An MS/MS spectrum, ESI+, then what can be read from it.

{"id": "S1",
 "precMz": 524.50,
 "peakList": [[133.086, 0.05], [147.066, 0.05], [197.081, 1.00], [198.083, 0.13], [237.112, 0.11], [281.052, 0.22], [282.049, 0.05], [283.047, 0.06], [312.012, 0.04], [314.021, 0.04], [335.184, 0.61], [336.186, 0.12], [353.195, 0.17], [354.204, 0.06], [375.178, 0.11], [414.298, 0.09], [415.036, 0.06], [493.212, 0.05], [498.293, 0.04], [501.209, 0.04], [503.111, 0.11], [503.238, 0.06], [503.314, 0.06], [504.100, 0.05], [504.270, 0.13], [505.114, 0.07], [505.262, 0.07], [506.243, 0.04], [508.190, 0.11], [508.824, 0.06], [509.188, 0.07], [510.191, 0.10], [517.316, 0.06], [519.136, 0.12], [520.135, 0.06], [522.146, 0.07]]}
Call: Reads as siloxane background ion. This scan alone may not settle the call. Eluted at 658 s.

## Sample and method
Species: Homo sapiens
Mass spectrometer: TripleTOF 5600+
Method: SWATH positive mode
Clinical group: NASH with hepatocellular carcinoma
Material: serum
Study: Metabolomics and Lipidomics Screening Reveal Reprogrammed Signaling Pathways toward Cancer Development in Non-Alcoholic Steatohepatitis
Tags: NASH, HCC, Cancer, Metabolomics
Accession: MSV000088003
